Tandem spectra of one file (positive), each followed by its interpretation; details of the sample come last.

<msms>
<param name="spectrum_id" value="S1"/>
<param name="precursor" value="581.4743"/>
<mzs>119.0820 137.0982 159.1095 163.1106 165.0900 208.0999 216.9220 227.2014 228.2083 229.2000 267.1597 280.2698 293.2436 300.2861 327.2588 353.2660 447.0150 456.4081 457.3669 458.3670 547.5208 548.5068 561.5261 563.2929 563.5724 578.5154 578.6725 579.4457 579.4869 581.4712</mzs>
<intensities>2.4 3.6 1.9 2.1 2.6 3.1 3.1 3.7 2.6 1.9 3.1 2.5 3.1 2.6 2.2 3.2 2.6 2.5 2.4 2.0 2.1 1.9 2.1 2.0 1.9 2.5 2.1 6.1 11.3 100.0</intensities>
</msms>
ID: Ion formula probably C33H66NaO6+. Another ion of the same compound would help confirm this. Observed at 11.9 min.

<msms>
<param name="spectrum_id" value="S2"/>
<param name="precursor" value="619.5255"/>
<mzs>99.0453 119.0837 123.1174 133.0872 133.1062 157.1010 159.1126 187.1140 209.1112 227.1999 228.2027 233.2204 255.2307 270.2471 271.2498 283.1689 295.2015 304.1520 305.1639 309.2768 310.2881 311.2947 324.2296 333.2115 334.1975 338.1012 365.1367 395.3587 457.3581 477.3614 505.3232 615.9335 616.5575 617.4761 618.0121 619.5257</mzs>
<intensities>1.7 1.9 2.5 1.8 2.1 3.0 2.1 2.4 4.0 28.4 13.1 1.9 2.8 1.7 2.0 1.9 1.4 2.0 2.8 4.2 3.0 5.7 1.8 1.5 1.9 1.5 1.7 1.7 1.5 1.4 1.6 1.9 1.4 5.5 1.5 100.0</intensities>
<ann>"" "" "C9H15+" "" "" "C12H13+" "" "" "" "C14H27O2+" "" "" "C16H31O2+" "" "" "" "" "" "" "" "" "C20H39O2+" "" "" "" "" "" "" "" "" "" "" "" "" "" "precursor"</ann>
</msms>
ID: Ion formula probably C37H72NaO5+. Another ion of the same compound would help confirm this. Observed at 11.8 min.

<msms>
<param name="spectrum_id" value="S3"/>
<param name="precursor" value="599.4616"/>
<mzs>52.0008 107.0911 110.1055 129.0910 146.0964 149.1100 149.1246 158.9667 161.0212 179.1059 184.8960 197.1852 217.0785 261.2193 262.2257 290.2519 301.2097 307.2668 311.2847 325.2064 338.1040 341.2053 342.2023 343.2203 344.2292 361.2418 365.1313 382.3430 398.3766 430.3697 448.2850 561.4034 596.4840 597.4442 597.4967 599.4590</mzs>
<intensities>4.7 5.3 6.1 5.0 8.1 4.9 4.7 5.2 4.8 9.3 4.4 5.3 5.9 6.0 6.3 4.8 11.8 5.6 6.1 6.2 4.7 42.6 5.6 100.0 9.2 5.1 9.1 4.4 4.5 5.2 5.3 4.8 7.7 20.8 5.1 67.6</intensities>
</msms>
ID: Formula candidates: C33H63N2O7+ (62% of fragment height). By mass alone: 146.0964 C10H12N+. Observed at 11.6 min.

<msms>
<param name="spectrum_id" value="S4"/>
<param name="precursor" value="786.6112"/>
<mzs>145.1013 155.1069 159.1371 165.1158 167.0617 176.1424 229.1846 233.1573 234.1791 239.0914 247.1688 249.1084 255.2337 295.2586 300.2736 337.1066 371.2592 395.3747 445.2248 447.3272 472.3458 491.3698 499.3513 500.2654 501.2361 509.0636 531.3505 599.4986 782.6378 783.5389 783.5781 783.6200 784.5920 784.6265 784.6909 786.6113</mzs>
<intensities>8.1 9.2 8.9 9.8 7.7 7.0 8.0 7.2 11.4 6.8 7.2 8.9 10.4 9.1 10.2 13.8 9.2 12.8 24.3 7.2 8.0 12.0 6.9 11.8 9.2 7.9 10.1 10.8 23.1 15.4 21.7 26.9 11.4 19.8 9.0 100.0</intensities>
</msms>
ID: By mass alone: 155.1069 C9H15O2+, 145.1013 C11H13+. Observed at 11.9 min.

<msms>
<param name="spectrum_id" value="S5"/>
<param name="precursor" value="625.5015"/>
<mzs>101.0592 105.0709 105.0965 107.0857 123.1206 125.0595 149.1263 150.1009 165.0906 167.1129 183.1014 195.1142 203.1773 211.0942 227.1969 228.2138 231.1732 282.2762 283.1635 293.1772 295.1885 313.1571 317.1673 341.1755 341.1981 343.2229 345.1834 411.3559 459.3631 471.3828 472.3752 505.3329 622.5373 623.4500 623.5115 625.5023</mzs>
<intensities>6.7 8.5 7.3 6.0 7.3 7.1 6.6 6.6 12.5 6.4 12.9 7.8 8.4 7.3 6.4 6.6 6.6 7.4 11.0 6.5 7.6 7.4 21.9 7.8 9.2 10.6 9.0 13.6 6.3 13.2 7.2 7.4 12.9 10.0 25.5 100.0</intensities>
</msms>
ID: Ion formula probably C35H70NaO7+. Another ion of the same compound would help confirm this. Observed at 11.8 min.

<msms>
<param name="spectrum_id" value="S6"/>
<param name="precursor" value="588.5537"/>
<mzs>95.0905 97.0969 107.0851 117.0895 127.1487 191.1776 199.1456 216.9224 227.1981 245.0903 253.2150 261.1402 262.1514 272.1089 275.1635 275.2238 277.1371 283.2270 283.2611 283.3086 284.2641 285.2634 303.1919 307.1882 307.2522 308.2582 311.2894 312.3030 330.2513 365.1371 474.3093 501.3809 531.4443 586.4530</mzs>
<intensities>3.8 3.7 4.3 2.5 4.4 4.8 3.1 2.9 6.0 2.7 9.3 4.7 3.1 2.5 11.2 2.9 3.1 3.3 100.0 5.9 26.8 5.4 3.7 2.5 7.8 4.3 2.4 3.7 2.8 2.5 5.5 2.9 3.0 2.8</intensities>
<ann>"" "" "C8H11+" "" "C9H19+" "" "" "" "" "" "C16H29O2+" "" "" "" "" "" "" "" "C18H35O2+" "" "" "" "" "" "" "C19H34NO2+" "" "" "" "" "" "" "" ""</ann>
</msms>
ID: Likely formula C35H70O5 ([M+NH4]+, ion C35H74NO5+). Observed at 11.6 min.
Ranked candidates for C35H70O5 [M+NH4]+: 2-[2-(2-tridecoxyethoxy)ethoxy]ethyl hexadecanoate, CCCCCCCCCCCCCCCC(=O)OCCOCCOCCOCCCCCCCCCCCCC, p=52%; other, p=48%

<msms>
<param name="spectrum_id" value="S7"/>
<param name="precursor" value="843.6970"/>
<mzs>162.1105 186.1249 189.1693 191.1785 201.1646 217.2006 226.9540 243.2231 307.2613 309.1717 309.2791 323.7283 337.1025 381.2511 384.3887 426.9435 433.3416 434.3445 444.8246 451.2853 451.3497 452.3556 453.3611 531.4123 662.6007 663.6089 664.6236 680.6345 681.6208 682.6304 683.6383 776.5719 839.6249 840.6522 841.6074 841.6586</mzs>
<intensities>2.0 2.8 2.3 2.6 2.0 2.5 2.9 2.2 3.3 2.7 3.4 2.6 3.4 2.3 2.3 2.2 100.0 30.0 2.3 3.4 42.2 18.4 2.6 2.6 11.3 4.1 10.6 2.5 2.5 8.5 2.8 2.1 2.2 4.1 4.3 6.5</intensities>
<ann>"" "" "" "" "" "" "" "" "" "" "" "" "" "" "" "" "C29H46NaO+" "" "" "" "" "" "" "" "C46H78O2+•" "C46H79O2+ (C12H13Na lost)" "" "" "" "" "" "" "" "" "" ""</ann>
</msms>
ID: Ion formula probably C58H92NaO2+. Observed at 11.8 min.

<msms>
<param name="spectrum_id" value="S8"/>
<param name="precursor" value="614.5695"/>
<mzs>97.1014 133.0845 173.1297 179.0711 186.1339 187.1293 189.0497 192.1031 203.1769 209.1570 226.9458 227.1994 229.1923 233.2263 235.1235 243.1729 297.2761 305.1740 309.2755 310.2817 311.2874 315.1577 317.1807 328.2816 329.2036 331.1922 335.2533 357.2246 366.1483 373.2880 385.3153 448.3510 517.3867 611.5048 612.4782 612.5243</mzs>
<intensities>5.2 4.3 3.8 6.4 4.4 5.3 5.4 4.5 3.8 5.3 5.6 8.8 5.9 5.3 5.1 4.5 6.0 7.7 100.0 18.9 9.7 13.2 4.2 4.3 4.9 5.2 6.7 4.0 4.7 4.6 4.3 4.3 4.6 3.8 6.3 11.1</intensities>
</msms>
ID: Ion formula probably C37H76NO5+. A better scan would help confirm this. Some main peaks are unassigned, so the spectrum may be mixed. Observed at 11.6 min.

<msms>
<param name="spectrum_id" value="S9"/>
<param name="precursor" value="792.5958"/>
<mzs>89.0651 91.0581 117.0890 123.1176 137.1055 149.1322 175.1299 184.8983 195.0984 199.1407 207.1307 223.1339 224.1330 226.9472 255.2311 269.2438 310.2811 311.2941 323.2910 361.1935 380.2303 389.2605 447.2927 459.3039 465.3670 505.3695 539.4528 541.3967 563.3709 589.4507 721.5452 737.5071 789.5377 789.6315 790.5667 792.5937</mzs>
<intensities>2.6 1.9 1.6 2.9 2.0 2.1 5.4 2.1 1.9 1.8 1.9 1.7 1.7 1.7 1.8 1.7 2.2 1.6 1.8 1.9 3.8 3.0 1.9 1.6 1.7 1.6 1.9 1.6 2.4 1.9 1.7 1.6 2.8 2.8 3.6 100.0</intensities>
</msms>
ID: Composition C44H83NNaO9+; not identified further. Another ion of the same compound would help confirm this. Observed at 11.8 min.

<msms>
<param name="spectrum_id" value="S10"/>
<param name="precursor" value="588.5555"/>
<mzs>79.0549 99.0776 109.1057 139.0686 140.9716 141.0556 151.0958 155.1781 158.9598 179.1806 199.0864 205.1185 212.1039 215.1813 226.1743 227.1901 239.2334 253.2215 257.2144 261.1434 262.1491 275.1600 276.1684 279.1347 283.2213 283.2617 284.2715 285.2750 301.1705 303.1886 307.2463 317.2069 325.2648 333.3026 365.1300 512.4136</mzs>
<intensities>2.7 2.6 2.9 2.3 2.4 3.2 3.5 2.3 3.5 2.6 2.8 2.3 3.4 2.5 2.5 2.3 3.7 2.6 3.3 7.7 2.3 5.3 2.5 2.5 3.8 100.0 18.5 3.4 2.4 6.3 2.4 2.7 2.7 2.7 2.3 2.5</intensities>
<ann>"" "" "" "" "" "" "" "" "" "" "" "" "" "" "" "" "" "" "" "" "" "" "" "" "" "C18H35O2+" "" "" "" "" "" "" "" "" "" ""</ann>
</msms>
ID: Likely formula C35H70O5 ([M+NH4]+, ion C35H74NO5+). Observed at 11.6 min.
Ranked candidates for C35H70O5 [M+NH4]+: 2-[2-(2-tridecoxyethoxy)ethoxy]ethyl hexadecanoate, CCCCCCCCCCCCCCCC(=O)OCCOCCOCCOCCCCCCCCCCCCC, p=52%; other, p=48%

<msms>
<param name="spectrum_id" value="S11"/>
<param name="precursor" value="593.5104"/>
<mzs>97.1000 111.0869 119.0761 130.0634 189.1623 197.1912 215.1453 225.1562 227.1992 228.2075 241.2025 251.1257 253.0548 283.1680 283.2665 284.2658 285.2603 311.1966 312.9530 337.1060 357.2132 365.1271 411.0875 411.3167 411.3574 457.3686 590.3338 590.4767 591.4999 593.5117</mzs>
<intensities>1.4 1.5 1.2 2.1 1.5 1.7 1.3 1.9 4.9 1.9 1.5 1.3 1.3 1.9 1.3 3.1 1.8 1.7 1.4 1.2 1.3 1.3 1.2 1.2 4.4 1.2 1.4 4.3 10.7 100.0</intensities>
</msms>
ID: Ion formula probably C35H70NaO5+. Another ion of the same compound would help confirm this. Observed at 11.7 min.

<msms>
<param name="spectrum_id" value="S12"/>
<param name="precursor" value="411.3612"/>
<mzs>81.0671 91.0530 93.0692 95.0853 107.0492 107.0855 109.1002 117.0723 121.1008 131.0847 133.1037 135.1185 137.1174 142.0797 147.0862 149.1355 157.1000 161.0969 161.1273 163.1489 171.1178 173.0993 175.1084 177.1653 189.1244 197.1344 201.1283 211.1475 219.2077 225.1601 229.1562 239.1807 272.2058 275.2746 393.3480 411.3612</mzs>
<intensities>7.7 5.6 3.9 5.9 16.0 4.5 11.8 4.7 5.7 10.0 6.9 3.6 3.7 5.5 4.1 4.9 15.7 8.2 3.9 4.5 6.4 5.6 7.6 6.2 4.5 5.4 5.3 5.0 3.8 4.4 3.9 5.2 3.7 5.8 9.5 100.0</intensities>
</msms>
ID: Composition C29H47O+; not identified further. Observed at 11.8 min.

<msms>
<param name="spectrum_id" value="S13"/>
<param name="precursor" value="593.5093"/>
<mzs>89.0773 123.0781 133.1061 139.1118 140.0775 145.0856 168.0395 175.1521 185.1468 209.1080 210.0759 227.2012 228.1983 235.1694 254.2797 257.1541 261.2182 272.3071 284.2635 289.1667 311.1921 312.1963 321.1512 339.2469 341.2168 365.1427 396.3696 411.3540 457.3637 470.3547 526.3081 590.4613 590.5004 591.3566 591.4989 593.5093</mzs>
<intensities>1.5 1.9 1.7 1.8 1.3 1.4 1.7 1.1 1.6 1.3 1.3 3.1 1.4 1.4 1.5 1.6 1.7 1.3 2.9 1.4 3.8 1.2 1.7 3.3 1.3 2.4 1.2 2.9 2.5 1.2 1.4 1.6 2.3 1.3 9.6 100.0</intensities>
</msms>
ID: Ion formula probably C35H70NaO5+. Another ion of the same compound would help confirm this. Observed at 11.7 min.

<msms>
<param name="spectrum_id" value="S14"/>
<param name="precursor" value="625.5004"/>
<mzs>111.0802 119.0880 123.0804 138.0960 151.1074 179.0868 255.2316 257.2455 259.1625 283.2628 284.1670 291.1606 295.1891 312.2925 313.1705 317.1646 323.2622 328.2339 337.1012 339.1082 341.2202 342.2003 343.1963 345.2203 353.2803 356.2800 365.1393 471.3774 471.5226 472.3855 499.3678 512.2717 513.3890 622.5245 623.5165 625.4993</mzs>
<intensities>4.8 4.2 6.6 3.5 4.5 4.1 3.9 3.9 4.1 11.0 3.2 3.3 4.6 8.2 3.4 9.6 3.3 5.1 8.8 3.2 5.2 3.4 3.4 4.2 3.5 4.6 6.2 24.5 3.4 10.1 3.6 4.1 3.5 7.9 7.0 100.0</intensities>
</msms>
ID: Ion formula probably C35H70NaO7+. Another ion of the same compound would help confirm this. Observed at 11.8 min.

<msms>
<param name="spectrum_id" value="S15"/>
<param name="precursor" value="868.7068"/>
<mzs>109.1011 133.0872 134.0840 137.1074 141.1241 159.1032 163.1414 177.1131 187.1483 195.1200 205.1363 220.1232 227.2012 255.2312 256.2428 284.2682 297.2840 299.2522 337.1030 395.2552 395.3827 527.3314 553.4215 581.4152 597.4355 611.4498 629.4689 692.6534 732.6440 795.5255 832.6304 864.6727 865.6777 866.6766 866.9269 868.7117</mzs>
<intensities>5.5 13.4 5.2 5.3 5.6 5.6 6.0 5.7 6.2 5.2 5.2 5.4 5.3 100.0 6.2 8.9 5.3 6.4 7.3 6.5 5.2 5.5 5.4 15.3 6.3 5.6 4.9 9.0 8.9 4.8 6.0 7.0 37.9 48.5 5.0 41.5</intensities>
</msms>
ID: By mass alone: 137.1074 C8H13N2+, 109.1011 C8H13+. Observed at 11.7 min.

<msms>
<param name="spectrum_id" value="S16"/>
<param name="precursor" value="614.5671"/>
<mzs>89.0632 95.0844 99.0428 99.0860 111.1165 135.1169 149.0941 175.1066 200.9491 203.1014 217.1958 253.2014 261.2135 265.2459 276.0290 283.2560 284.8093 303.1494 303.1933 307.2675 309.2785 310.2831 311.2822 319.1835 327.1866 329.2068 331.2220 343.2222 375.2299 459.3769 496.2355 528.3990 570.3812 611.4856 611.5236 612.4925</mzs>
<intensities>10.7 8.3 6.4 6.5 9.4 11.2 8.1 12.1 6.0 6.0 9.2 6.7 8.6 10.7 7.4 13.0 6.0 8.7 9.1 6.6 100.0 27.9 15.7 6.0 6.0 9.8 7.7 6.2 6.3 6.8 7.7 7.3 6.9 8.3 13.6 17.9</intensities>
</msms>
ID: Ion formula probably C37H76NO5+. A better scan would help confirm this. Observed at 11.7 min.

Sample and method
Source: Homo sapiens
Mass spectrometer: maXis
Study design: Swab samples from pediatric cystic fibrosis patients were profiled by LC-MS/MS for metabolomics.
Method: maXis LC-MS/MS
Clinical group: pediatric cystic fibrosis
Title: Pediatric CF samples
Keywords: Cystic fibrosis, pediatric
